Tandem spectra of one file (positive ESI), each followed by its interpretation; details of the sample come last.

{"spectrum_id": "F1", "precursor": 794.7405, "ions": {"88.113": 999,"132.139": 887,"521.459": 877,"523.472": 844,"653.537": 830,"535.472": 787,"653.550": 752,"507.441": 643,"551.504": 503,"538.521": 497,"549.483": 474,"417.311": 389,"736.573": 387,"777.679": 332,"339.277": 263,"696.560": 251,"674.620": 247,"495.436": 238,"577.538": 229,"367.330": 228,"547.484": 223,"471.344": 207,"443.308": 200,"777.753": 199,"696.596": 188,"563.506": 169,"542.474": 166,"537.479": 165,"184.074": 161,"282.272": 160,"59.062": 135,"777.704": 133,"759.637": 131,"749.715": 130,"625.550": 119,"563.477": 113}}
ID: Precursor loses CH3NO to 749.715. Fragments with one fitting formula: 88.113 C5H14N+. tR 554 s.

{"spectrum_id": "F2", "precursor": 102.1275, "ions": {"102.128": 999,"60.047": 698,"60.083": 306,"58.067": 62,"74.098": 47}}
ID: Tentative composition C6H16N+. This scan alone may not settle the call. tR 542 s.

{"spectrum_id": "F3", "precursor": 742.5997, "ions": {"742.599": [999, "precursor"],"443.316": [552, "C28H43O4+"],"603.534": [478, "C39H71O4+ (C7H9NO2 lost)"],"601.518": [33, "C39H69O4+ (C7H11NO2 lost)"]}}
ID: C46H80NO6+; most likely C46H76O6 as [M+NH4]+. No structure assigned. Confidence 0.76. tR 538 s.
Possible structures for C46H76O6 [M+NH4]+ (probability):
  0.14 1,3-bis[[(Z)-octadec-9-enoyl]oxy]propan-2-yl benzoate, CCCCCCCCC=CCCCCCCCC(=O)OCC(COC(=O)CCCCCCCC=CCCCCCCCC)OC(=O)c1ccccc1
  0.13 CCCCCCCCC=CCCCCCCCC(=O)OCC(COC(=O)c1ccccc1)OC(=O)CCCCCCCC=CCCCCCCCC (in silico)
  0.05 CCCCCCCCC=CCCCCCCCC(=O)OCC(COc1ccc(C=O)cc1)OC(=O)CCCCCCCC=CCCCCCCCC
  0.68 other

{"spectrum_id": "F4", "precursor": 826.7509, "ions": {"537.485": [999, "C34H65O4+"],"551.502": [873, "C35H67O4+"],"565.517": [730, "C36H69O4+"],"535.474": 538,"809.717": 315,"808.738": [276, "C50H98NO6+ (H2O lost)"],"578.522": 274,"575.500": 233,"579.520": 224,"549.488": 206,"523.466": 184,"791.727": 150,"552.500": [137, "C34H66NO4+"],"577.508": 132,"553.502": 116,"579.546": 115,"313.274": [115, "C19H37O3+"],"553.460": 115,"567.482": 99,"553.435": 82,"791.683": 80,"552.469": 78,"567.502": 72,"521.471": 70,"766.551": 70,"480.406": 68,"521.444": [68, "C29H61O7+"],"563.497": 61,"423.357": 59,"809.460": 56,"809.504": 56,"539.507": 55,"501.498": 53,"641.561": 50,"525.407": 48,"551.454": 48}}
ID: Tentative composition C50H100NO7+. Confidence 0.77. tR 559 s.

{"spectrum_id": "F5", "precursor": 838.7501, "ions": {"838.747": [999, "precursor"],"549.490": [664, "C35H65O4+"],"551.503": [526, "C35H67O4+"],"577.519": [265, "C37H69O4+"],"565.483": [262, "C35H65O5+"],"547.473": 222,"821.723": [120, "C51H97O7+ (NH3 lost)"],"803.707": 115,"521.458": [114, "C33H61O4+"],"778.585": 70,"538.458": 54,"539.456": 54,"564.469": 46,"579.527": 41,"537.455": 40,"567.492": 38,"575.504": 38,"563.496": 37,"593.509": 36,"550.489": 35,"523.474": [35, "C33H63O4+"],"313.273": [33, "C19H37O3+"],"566.489": 28,"578.522": 27,"591.535": [27, "C38H71O4+"]}}
ID: C51H100NO7+; most likely C51H96O7 as [M+NH4]+. No structure assigned. Likely class: Glycerolipids. Confidence 0.90. tR 554 s.

{"spectrum_id": "F6", "precursor": 852.7626, "ions": {"852.763": [999, "precursor"],"563.504": [774, "C36H67O4+"],"535.472": [368, "C34H63O4+"],"577.519": [307, "C37H69O4+"],"817.727": [234, "C52H97O6+ (H2O + NH3 lost)"],"835.739": [206, "C52H99O7+ (NH3 lost)"],"561.488": 187,"549.487": [175, "C35H65O4+"],"575.504": 158,"565.505": 144,"579.500": [102, "C36H67O5+"],"551.496": 86,"591.534": [66, "C38H71O4+"],"547.470": 60,"553.479": 56,"537.487": [50, "C34H65O4+"],"578.502": [44, "C32H68NO7+"],"552.470": 42,"593.509": 37}}
ID: Tentative composition C52H102NO7+. tR 556 s.

{"spectrum_id": "F7", "precursor": 678.6760, "ions": {"660.665": [999, "C44H86NO2+ (H2O lost)"],"678.679": [277, "precursor"],"264.268": [232, "C18H34N+"],"292.300": [133, "C20H38N+"],"642.654": [122, "C44H84NO+ (2 H2O lost)"],"643.633": 62}}
ID: A weak lead: Cer 44:1;O2, C44H87NO3, [M+H]+. Confidence 0.67. tR 559 s.

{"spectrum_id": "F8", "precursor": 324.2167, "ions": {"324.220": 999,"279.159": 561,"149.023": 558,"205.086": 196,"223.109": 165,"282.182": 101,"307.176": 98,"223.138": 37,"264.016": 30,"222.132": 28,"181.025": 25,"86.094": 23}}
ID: Ranked ion formulas (unconfirmed): C18H30NO4+ 0.22. Precursor loses C2H7N to 279.159. tR 532 s.

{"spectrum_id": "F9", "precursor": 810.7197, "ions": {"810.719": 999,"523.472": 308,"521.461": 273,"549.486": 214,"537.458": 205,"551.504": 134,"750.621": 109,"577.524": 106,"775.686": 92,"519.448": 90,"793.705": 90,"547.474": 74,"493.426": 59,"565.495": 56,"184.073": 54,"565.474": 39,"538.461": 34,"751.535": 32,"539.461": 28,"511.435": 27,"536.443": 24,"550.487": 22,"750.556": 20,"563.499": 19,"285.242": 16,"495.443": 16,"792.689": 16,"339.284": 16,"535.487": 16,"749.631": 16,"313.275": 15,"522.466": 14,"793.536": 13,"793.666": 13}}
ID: Tentative composition C49H96NO7+. This scan alone may not settle the call. tR 534 s.

{"spectrum_id": "F10", "precursor": 850.7522, "ions": {"850.749": [999, "precursor"],"577.497": 359,"551.468": [354, "C34H63O5+"],"549.485": [195, "C35H65O4+"],"563.496": 185,"579.499": [164, "C36H67O5+"],"591.501": [143, "C37H67O5+"],"832.747": 78,"605.517": [72, "C38H69O5+"],"550.488": 69,"578.523": 67,"833.721": [67, "C52H97O7+ (NH3 lost)"],"565.484": [44, "C35H65O5+"],"815.710": [38, "C52H95O6+ (H2O + NH3 lost)"],"576.506": 33,"575.503": [32, "C37H67O4+"],"603.538": [28, "C39H71O4+"],"535.471": [22, "C34H63O4+"],"589.519": [16, "C38H69O4+"]}}
ID: Tentative composition C52H100NO7+. Likely class: Glycerolipids. Confidence 0.86. tR 556 s.

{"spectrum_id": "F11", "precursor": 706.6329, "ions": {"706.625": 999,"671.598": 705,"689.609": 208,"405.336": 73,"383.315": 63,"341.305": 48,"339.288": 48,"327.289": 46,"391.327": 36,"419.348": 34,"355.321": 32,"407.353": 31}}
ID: Ranked ion formulas (unconfirmed): C44H84NO5+ 0.63. The first would be C44H80O5 as [M+NH4]+. If C44H84NO5+: main product ions: 689.609 C44H81O5+, 671.598 C44H79O4+, 407.353 C26H47O3+, 405.336 C26H45O3+, 383.315 C23H43O4+, 355.321 C22H43O3+, 341.305 C21H41O3+, 339.288 C21H39O3+, 327.289 C20H39O3+. tR 530 s.

{"spectrum_id": "F12", "precursor": 579.2931, "ions": {"301.141": [999, "C16H22NaO4+"],"579.294": [167, "precursor"]}}
ID: Tentative composition C32H44NaO8+. This scan alone may not settle the call. Confidence 0.80. tR 550 s.

{"spectrum_id": "F13", "precursor": 691.4152, "ions": {"413.267": 999,"691.419": [397, "precursor"],"301.141": [312, "C16H22NaO4+"],"370.356": 63,"369.358": 44}}
ID: Tentative composition C40H60NaO8+. Confidence 0.68. tR 549 s.

{"spectrum_id": "F14", "precursor": 579.2932, "ions": {"301.141": [999, "C16H22NaO4+"],"579.291": [158, "precursor"]}}
ID: Tentative composition C32H44NaO8+. This scan alone may not settle the call. Confidence 0.79. tR 530 s.

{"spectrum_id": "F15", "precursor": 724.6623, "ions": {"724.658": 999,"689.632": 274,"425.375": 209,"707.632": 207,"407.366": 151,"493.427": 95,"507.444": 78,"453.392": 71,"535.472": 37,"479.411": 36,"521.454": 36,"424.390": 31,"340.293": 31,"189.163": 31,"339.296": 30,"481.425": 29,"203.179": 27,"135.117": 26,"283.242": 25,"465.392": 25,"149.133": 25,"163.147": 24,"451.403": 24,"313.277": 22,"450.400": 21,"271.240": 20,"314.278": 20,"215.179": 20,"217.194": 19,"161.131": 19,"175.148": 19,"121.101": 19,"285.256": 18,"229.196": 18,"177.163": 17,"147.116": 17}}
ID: Tentative composition C48H86NO3+. tR 554 s.

{"spectrum_id": "F16", "precursor": 770.6652, "ions": {"770.661": [999, "precursor"],"629.549": [609, "C41H73O4+ (C8H15NO lost)"],"753.641": [606, "C49H85O5+ (NH3 lost)"],"735.633": [479, "C49H83O4+ (H2O + NH3 lost)"],"339.290": [73, "C21H39O3+"],"471.348": [56, "C30H47O4+"],"313.273": [45, "C19H37O3+"],"341.300": 45,"447.388": 40,"603.532": [38, "C39H71O4+ (C10H17NO lost)"],"735.505": 37,"419.344": 36,"391.322": [32, "C25H43O3+"],"393.337": [27, "C25H45O3+"],"363.297": 27,"449.399": [26, "C29H53O3+"],"471.372": 26,"247.247": 26,"445.366": [25, "C29H49O3+"],"500.496": 24}}
ID: C49H88NO5+; most likely C49H84O5 as [M+NH4]+. No structure assigned. Confidence 0.89. tR 539 s.

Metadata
Species: Homo sapiens
Run details: strain: HuH-7_Lok; medium: delipidated serum DMEM; treatment: BSA-oleate; material: HuH-7_Lok liver cell line cells; dose: 200 µM oleate for 24 h; genotype: non-targeting shRNA control
Project: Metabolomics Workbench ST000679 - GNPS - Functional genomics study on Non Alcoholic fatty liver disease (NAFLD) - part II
Tags: Metabolomics Workbench, ST000679, MS analysis
